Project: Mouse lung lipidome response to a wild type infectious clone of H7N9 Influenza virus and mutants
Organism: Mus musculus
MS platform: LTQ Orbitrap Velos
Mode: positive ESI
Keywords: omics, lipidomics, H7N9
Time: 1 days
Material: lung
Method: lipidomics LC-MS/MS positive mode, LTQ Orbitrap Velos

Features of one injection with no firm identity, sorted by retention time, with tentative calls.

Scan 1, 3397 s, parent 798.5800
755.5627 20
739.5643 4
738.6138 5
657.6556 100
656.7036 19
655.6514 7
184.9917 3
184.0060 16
Best ion formula, uncertain: C45H83NO8P+. What was isolated is the M+2 isotope of that ion.

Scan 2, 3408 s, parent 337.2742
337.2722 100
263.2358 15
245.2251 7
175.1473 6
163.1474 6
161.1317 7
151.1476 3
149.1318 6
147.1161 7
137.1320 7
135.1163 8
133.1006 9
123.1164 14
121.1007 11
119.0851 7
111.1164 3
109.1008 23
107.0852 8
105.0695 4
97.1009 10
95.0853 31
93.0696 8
Likely the lipid MG 18:2 (C21H38O4, [M+H-H2O]+).
Peak assignments: 93.0696 = C7H9+; 95.0853 = C7H11+; 97.1009 = C7H13+; 105.0695 = C8H9+; 107.0852 = C8H11+; 109.1008 = C8H13+; 111.1164 = C8H15+; 119.0851 = C9H11+; 121.1007 = C9H13+; 123.1164 = C9H15+; 133.1006 = C10H13+; 135.1163 = C10H15+; 137.1320 = C10H17+; 147.1161 = C11H15+ (loss of C10H22O3); 149.1318 = C11H17+ (loss of C10H20O3); 151.1476 = C11H19+ (loss of C10H18O3); 161.1317 = C12H17+ (loss of C9H20O3); 163.1474 = C12H19+ (loss of C9H18O3); 175.1473 = C13H19+ (loss of C8H18O3); 245.2251 = C18H29+ (loss of C3H8O3); 263.2358 = C18H31O+ (loss of C3H6O2); 337.2722 = precursor

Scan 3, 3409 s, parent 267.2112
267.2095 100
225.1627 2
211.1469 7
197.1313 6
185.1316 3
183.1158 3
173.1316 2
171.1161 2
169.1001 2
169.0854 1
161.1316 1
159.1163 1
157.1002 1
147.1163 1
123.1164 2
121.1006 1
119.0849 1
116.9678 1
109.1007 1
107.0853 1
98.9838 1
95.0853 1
Fragments with one fitting formula: 173.1316 C13H17+, 171.1161 C13H15+, 169.1001 C13H13+, 161.1316 C12H17+, 159.1163 C12H15+, 157.1002 C12H13+, 147.1163 C11H15+, 123.1164 C9H15+, 121.1006 C9H13+, 119.0849 C9H11+, 109.1007 C8H13+, 107.0853 C8H11+, 95.0853 C7H11+. No formula scored well. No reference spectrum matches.

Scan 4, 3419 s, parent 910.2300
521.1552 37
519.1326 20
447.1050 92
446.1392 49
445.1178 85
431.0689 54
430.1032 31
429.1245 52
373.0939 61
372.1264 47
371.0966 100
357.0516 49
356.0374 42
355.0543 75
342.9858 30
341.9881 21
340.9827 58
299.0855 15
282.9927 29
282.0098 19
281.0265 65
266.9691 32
Likely siloxane background ion. This scan alone may not settle the call.

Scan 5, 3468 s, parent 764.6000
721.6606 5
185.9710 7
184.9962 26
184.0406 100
Best ion formula, uncertain: C42H85NO8P+. What was isolated is the M+2 isotope of that ion.

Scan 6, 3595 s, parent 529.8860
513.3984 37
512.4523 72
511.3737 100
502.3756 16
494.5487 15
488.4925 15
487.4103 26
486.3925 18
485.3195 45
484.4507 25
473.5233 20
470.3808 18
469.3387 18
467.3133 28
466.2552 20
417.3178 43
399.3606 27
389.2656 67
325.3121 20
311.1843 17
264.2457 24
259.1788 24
Likely inorganic or metal-containing ion. This scan alone may not settle the call.

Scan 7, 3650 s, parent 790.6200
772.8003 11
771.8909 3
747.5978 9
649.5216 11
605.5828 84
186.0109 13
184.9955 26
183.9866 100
Best ion formula, uncertain: C44H87NO8P+. What was isolated is the M+2 isotope of that ion.

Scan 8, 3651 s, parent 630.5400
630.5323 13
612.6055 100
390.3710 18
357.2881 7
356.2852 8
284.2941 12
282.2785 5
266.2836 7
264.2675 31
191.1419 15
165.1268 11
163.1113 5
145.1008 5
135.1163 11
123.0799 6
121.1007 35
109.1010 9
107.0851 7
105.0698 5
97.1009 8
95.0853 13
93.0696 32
Fragments with one fitting formula: 165.1268 C11H17O+, 163.1113 C11H15O+, 145.1008 C11H13+, 135.1163 C10H15+, 123.0799 C8H11O+, 121.1007 C9H13+, 109.1010 C8H13+, 107.0851 C8H11+, 105.0698 C8H9+, 97.1009 C7H13+, 95.0853 C7H11+, 93.0696 C7H9+. No formula scored well. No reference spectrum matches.

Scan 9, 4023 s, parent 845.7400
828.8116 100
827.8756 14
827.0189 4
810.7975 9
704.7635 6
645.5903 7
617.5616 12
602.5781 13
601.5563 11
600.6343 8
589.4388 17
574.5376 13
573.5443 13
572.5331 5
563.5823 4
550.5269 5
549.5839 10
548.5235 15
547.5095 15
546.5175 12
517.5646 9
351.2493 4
Best ion formula, uncertain: C53H98NO6+. What was isolated is the M+1 isotope of that ion.

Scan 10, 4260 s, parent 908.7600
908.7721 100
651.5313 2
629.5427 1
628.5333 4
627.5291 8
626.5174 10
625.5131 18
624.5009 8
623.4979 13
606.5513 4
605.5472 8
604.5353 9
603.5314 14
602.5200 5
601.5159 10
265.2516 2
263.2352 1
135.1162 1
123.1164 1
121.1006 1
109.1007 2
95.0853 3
Fragments with one fitting formula: 135.1162 C10H15+, 123.1164 C9H15+, 121.1006 C9H13+, 109.1007 C8H13+, 95.0853 C7H11+. No formula scored well. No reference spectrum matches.

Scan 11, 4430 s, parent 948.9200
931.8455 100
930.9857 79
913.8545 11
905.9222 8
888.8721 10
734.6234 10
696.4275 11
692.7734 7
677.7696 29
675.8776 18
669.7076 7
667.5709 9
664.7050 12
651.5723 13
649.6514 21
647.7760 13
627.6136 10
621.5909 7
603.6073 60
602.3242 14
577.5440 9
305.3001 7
Best ion formula, uncertain: C61H120NO5+. What was isolated is the M+2 isotope of that ion.

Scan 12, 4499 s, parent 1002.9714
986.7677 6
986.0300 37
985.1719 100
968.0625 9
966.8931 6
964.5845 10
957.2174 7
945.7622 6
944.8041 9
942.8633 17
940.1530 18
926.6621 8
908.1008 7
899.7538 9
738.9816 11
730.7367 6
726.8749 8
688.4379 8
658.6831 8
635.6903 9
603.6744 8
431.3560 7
Best ion formula, uncertain: C65H128NO5+. This ion alone may not settle the call.

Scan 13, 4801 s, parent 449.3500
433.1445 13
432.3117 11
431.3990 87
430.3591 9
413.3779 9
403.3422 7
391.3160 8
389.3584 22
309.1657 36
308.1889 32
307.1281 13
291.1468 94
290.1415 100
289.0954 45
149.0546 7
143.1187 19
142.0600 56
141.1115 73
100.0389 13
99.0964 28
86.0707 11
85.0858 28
Fragments with one fitting formula: 142.0600 C5H8N3O2+, 100.0389 C4H6NO2+, 86.0707 C3H8N3+. No formula scored well. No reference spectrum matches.

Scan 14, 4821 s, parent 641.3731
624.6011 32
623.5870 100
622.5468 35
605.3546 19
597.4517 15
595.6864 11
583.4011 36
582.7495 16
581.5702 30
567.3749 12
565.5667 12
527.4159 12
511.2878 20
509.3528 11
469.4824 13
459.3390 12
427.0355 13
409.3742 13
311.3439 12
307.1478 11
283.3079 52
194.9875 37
Precursor loses 2 H2O to 605.3546, C2H2O3 to 567.3749. No formula scored well. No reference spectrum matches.

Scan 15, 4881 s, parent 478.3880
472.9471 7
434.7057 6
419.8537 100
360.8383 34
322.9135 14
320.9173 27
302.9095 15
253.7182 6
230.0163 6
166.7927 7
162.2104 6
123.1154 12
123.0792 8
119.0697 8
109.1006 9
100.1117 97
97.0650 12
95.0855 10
Fragments with one fitting formula: 119.0697 C5H11O3+, 109.1006 C8H13+, 100.1117 C6H14N+, 97.0650 C6H9O+, 95.0855 C7H11+. No formula scored well. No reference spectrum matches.

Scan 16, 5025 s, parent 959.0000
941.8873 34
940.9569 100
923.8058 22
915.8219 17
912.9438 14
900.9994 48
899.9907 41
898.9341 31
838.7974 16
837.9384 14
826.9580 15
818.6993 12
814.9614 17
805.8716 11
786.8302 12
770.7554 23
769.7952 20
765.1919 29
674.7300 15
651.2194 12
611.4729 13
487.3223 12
Precursor loses C5H8O4 to 826.9580. No formula scored well. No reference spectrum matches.

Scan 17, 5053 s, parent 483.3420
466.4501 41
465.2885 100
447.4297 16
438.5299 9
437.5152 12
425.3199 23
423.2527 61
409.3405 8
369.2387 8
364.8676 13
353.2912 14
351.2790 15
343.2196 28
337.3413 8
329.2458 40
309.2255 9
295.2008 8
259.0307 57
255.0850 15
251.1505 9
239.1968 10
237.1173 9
The ion is C29H48NaO4+. This ion alone may not settle the call.

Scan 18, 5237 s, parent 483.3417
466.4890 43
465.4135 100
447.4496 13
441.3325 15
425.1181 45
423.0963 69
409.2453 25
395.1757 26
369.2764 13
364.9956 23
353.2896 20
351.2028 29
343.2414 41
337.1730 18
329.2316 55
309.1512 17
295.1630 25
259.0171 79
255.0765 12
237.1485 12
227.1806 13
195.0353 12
The ion is C29H48NaO4+. This ion alone may not settle the call.

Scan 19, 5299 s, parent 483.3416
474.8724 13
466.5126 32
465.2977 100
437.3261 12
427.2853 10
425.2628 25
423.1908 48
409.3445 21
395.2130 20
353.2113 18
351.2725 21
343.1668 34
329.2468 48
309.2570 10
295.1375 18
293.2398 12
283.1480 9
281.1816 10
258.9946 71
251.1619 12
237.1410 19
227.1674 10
The ion is C29H48NaO4+. This ion alone may not settle the call.

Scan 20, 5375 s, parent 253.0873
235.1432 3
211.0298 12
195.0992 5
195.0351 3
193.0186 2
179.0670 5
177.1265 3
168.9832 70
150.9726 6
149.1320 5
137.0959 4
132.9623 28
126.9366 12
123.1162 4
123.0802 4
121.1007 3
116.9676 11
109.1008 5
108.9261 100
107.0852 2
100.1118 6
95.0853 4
Fragments with one fitting formula: 109.1008 C8H13+. No formula scored well. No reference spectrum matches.
